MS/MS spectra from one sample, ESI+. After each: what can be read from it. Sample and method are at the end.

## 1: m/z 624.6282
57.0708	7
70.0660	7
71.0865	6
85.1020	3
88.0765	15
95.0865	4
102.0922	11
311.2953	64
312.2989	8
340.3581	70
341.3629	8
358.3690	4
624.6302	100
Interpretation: [M+H]+ of C40H81NO3; a weak lead is 2-[2-hydroxyethyl(octadecyl)amino]ethyl octadecanoate, CCCCCCCCCCCCCCCCCCN(CCO)CCOC(=O)CCCCCCCCCCCCCCCCC or something close to it. Likely class: Fatty Acyls. Estimated probability 0.70. tR 15.1 min.
Peak formulas, by exact mass: 57.0708: C4H9+; 70.0660: C4H8N+; 71.0865: C5H11+; 85.1020: C6H13+; 88.0765: C4H10NO+; 95.0865: C7H11+; 102.0922: C5H12NO+; 311.2953: C20H39O2+; 340.3581: C22H46NO+; 358.3690: C22H48NO2+; 624.6302: C40H82NO3+ precursor
Structure candidates for C40H81NO3 [M+H]+, most likely first: 0.70 2-[2-hydroxyethyl(octadecyl)amino]ethyl octadecanoate, CCCCCCCCCCCCCCCCCCN(CCO)CCOC(=O)CCCCCCCCCCCCCCCCC; 0.30 not listed

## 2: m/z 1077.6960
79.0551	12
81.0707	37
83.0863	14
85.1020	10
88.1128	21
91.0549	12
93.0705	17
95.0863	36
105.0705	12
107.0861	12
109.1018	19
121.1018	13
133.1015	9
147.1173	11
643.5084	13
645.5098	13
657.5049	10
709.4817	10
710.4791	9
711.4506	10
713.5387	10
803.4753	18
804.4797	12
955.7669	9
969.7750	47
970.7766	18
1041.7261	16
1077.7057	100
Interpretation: Mass differences fit HCl to 1041.7261. Fragments with one fitting formula: 147.1173 C11H15+, 121.1018 C9H13+, 109.1018 C8H13+, 107.0861 C8H11+, 105.0705 C8H9+, 95.0863 C7H11+, 93.0705 C7H9+, 91.0549 C7H7+, 88.1128 C5H14N+, 85.1020 C6H13+, 83.0863 C6H11+, 81.0707 C6H9+, 79.0551 C6H7+. Possible markers: 91.0549 (benzyl or tropylium). tR 15.1 min.

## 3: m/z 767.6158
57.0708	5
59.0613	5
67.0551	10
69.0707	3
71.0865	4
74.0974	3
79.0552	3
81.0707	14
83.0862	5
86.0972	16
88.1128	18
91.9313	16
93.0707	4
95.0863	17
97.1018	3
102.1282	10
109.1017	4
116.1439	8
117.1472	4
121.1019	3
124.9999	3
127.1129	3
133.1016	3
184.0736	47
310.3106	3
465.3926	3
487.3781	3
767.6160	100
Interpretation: Fragments with one fitting formula: 133.1016 C10H13+, 121.1019 C9H13+, 116.1439 C7H18N+, 109.1017 C8H13+, 102.1282 C6H16N+, 97.1018 C7H13+, 95.0863 C7H11+, 93.0707 C7H9+, 88.1128 C5H14N+, 86.0972 C5H12N+, 83.0862 C6H11+, 81.0707 C6H9+, 79.0552 C6H7+, 74.0974 C4H12N+, 71.0865 C5H11+, 69.0707 C5H9+, 67.0551 C5H7+, 59.0613 C2H7N2+, 57.0708 C4H9+. tR 15.1 min.

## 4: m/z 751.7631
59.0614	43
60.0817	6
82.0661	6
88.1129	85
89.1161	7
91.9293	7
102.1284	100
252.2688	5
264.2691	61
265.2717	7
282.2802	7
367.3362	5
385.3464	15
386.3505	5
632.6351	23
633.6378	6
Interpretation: Tentatively the lipid Cer 48:1;O2 (C48H95NO3, [M+NH4]+). Estimated probability 0.56. tR 15.1 min.
Peak formulas, by exact mass: 59.0614: C2H7N2+; 60.0817: C3H10N+; 82.0661: C5H8N+; 88.1129: C5H14N+; 102.1284: C6H16N+; 252.2688: C17H34N+; 264.2691: C18H34N+; 282.2802: C18H36NO+

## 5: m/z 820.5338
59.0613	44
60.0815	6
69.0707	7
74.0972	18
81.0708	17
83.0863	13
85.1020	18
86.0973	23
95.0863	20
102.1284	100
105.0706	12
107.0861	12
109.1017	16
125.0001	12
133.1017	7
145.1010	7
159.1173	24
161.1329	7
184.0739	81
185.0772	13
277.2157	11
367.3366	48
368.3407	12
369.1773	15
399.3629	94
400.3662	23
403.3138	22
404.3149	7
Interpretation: Fragments with one fitting formula: 133.1017 C10H13+, 109.1017 C8H13+, 107.0861 C8H11+, 105.0706 C8H9+, 102.1284 C6H16N+, 95.0863 C7H11+, 86.0973 C5H12N+, 85.1020 C6H13+, 83.0863 C6H11+, 81.0708 C6H9+, 74.0972 C4H12N+, 69.0707 C5H9+, 60.0815 C3H10N+, 59.0613 C2H7N2+. tR 15.1 min.

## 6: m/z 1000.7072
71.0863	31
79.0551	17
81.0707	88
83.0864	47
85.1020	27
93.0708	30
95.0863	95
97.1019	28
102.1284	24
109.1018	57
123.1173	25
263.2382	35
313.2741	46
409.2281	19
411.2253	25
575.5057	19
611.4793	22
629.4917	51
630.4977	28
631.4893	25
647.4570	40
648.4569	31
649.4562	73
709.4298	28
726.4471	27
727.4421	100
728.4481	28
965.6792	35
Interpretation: Mass differences fit H2O + NH3 to 965.6792. Fragments with one fitting formula: 123.1173 C9H15+, 109.1018 C8H13+, 102.1284 C6H16N+, 97.1019 C7H13+, 95.0863 C7H11+, 93.0708 C7H9+, 85.1020 C6H13+, 83.0864 C6H11+, 81.0707 C6H9+, 79.0551 C6H7+, 71.0863 C5H11+. tR 15.1 min.

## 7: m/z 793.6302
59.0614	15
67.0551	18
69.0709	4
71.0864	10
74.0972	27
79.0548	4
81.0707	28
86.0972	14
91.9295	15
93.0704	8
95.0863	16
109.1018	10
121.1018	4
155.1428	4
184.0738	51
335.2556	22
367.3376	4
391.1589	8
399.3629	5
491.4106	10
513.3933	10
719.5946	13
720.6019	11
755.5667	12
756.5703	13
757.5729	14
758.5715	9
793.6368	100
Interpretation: Fragments with one fitting formula: 121.1018 C9H13+, 109.1018 C8H13+, 95.0863 C7H11+, 93.0704 C7H9+, 86.0972 C5H12N+, 81.0707 C6H9+, 79.0548 C6H7+, 74.0972 C4H12N+, 71.0864 C5H11+, 69.0709 C5H9+, 67.0551 C5H7+, 59.0614 C2H7N2+. tR 15.1 min.

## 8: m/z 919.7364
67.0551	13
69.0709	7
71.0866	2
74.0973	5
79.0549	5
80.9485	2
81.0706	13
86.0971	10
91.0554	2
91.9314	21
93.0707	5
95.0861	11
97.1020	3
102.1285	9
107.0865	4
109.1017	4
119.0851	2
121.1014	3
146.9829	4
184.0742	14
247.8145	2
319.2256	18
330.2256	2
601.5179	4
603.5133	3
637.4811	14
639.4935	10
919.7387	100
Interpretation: Fragments with one fitting formula: 109.1017 C8H13+, 107.0865 C8H11+, 102.1285 C6H16N+, 97.1020 C7H13+, 95.0861 C7H11+, 93.0707 C7H9+, 91.0554 C7H7+, 86.0971 C5H12N+, 81.0706 C6H9+, 79.0549 C6H7+, 74.0973 C4H12N+, 71.0866 C5H11+, 69.0709 C5H9+, 67.0551 C5H7+. tR 15.1 min.

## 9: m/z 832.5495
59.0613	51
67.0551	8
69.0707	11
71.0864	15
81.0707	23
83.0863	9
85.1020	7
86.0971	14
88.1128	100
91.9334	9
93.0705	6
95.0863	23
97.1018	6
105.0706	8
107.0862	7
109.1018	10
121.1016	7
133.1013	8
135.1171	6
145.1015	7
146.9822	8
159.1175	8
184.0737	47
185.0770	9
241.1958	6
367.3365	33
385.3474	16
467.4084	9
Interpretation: Fragments with one fitting formula: 159.1175 C12H15+, 121.1016 C9H13+, 109.1018 C8H13+, 107.0862 C8H11+, 105.0706 C8H9+, 97.1018 C7H13+, 95.0863 C7H11+, 93.0705 C7H9+, 88.1128 C5H14N+, 86.0971 C5H12N+, 85.1020 C6H13+, 83.0863 C6H11+, 81.0707 C6H9+, 71.0864 C5H11+, 69.0707 C5H9+, 67.0551 C5H7+, 59.0613 C2H7N2+. tR 15.1 min.

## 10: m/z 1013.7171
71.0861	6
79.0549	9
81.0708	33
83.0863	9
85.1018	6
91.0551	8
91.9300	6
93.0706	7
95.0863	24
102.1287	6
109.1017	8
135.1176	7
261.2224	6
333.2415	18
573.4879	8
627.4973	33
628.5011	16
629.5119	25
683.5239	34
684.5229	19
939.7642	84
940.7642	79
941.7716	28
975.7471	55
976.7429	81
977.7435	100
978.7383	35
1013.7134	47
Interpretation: Mass differences fit HCl to 977.7435. Fragments with one fitting formula: 135.1176 C10H15+, 109.1017 C8H13+, 102.1287 C6H16N+, 95.0863 C7H11+, 93.0706 C7H9+, 91.0551 C7H7+, 85.1018 C6H13+, 83.0863 C6H11+, 81.0708 C6H9+, 79.0549 C6H7+, 71.0861 C5H11+. tR 15.1 min.

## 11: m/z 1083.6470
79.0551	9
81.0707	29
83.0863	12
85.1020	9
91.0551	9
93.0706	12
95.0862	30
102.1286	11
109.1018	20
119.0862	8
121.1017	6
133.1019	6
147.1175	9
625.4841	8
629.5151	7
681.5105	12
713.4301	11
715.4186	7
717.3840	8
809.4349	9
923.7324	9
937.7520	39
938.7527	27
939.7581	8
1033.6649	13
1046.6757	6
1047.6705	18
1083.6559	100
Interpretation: Mass differences fit HCl to 1047.6705. Fragments with one fitting formula: 147.1175 C11H15+, 133.1019 C10H13+, 121.1017 C9H13+, 119.0862 C9H11+, 109.1018 C8H13+, 102.1286 C6H16N+, 95.0862 C7H11+, 93.0706 C7H9+, 91.0551 C7H7+, 85.1020 C6H13+, 83.0863 C6H11+, 81.0707 C6H9+, 79.0551 C6H7+. Possible markers: 91.0551 (benzyl or tropylium). tR 15.1 min.

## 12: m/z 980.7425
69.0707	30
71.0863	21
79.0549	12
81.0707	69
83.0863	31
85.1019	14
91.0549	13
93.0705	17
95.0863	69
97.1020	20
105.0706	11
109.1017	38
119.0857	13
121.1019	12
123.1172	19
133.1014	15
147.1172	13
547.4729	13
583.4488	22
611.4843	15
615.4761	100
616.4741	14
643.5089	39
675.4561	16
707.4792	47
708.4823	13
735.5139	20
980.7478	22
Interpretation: Fragments with one fitting formula: 123.1172 C9H15+, 121.1019 C9H13+, 109.1017 C8H13+, 105.0706 C8H9+, 97.1020 C7H13+, 95.0863 C7H11+, 93.0705 C7H9+, 91.0549 C7H7+, 85.1019 C6H13+, 83.0863 C6H11+, 81.0707 C6H9+, 79.0549 C6H7+, 71.0863 C5H11+, 69.0707 C5H9+. tR 15.1 min.

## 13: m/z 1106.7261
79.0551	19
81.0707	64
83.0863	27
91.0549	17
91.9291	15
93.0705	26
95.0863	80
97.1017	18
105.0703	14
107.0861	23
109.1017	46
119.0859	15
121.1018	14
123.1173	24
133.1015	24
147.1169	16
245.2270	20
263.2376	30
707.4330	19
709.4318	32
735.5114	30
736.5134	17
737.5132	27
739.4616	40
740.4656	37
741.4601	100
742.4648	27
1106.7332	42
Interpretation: Fragments with one fitting formula: 123.1173 C9H15+, 121.1018 C9H13+, 119.0859 C9H11+, 109.1017 C8H13+, 107.0861 C8H11+, 105.0703 C8H9+, 97.1017 C7H13+, 95.0863 C7H11+, 93.0705 C7H9+, 91.0549 C7H7+, 83.0863 C6H11+, 81.0707 C6H9+, 79.0551 C6H7+. Possible markers: 91.0549 (benzyl or tropylium). tR 15.2 min.

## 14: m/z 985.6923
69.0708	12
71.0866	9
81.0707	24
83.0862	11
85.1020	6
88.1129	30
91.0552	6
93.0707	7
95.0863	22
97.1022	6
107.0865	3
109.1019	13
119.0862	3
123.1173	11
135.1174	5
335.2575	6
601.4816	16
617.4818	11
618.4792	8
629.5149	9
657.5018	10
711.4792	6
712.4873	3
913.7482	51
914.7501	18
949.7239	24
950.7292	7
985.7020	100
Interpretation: Mass differences fit HCl to 949.7239. Fragments with one fitting formula: 135.1174 C10H15+, 123.1173 C9H15+, 119.0862 C9H11+, 109.1019 C8H13+, 107.0865 C8H11+, 97.1022 C7H13+, 95.0863 C7H11+, 93.0707 C7H9+, 91.0552 C7H7+, 88.1129 C5H14N+, 85.1020 C6H13+, 83.0862 C6H11+, 81.0707 C6H9+, 71.0866 C5H11+, 69.0708 C5H9+. tR 15.2 min.

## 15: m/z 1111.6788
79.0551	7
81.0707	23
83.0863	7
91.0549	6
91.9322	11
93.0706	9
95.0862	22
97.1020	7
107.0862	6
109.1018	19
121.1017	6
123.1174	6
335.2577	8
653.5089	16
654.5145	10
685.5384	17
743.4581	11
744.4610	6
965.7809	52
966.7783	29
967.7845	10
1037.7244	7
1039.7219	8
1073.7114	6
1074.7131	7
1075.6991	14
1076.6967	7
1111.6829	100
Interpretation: Fragments with one fitting formula: 123.1174 C9H15+, 121.1017 C9H13+, 109.1018 C8H13+, 107.0862 C8H11+, 97.1020 C7H13+, 95.0862 C7H11+, 93.0706 C7H9+, 91.0549 C7H7+, 83.0863 C6H11+, 81.0707 C6H9+, 79.0551 C6H7+. tR 15.2 min.

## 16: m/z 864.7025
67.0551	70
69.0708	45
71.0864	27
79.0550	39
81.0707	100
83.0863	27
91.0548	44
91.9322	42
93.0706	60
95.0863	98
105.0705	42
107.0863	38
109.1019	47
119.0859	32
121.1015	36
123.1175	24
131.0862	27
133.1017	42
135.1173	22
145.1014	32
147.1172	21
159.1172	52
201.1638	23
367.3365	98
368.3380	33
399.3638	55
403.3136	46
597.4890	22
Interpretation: Best ion formula, uncertain: C55H94NO6+. Estimated probability 0.57. tR 15.2 min.
Peak formulas, by exact mass: 67.0551: C5H7+; 69.0708: C5H9+; 71.0864: C5H11+; 79.0550: C6H7+; 81.0707: C6H9+; 83.0863: C6H11+; 91.0548: C7H7+; 93.0706: C7H9+; 95.0863: C7H11+; 105.0705: C8H9+; 107.0863: C8H11+; 109.1019: C8H13+; 119.0859: C9H11+; 121.1015: C9H13+; 123.1175: C9H15+; 131.0862: C10H11+; 133.1017: C10H13+; 135.1173: C10H15+; 145.1014: C11H13+; 147.1172: C11H15+; 159.1172: C12H15+; 201.1638: C15H21+; 367.3365: C27H43+; 399.3638: C28H47O+; 597.4890: C39H65O4+

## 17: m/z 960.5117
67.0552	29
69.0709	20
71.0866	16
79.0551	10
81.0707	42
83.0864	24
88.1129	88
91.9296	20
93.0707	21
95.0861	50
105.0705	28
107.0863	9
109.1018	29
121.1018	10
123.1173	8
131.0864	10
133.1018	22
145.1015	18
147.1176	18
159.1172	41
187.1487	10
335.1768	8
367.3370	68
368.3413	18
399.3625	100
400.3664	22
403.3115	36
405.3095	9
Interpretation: Fragments with one fitting formula: 147.1176 C11H15+, 133.1018 C10H13+, 131.0864 C10H11+, 123.1173 C9H15+, 121.1018 C9H13+, 109.1018 C8H13+, 107.0863 C8H11+, 105.0705 C8H9+, 95.0861 C7H11+, 93.0707 C7H9+, 88.1129 C5H14N+, 83.0864 C6H11+, 81.0707 C6H9+, 79.0551 C6H7+, 71.0866 C5H11+, 69.0709 C5H9+, 67.0552 C5H7+. tR 15.2 min.

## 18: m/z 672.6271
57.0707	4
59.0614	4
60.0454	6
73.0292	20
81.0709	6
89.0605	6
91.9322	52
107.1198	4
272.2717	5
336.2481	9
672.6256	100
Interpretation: Ion formula C42H83NNaO3+; adduct and structure open. Another ion of the same compound would help confirm this. tR 15.2 min.

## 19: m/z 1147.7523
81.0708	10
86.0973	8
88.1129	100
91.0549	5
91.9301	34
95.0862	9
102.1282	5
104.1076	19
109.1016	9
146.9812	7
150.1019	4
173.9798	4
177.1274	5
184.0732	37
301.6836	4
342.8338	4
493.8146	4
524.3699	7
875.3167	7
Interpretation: Fragments with one fitting formula: 109.1016 C8H13+, 104.1076 C5H14NO+, 95.0862 C7H11+, 91.0549 C7H7+, 88.1129 C5H14N+, 86.0973 C5H12N+, 81.0708 C6H9+. Possible markers: 104.1076 (choline). tR 15.2 min.

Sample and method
Organism: Homo sapiens
Mass spectrometer: Q-Exactive
Preparation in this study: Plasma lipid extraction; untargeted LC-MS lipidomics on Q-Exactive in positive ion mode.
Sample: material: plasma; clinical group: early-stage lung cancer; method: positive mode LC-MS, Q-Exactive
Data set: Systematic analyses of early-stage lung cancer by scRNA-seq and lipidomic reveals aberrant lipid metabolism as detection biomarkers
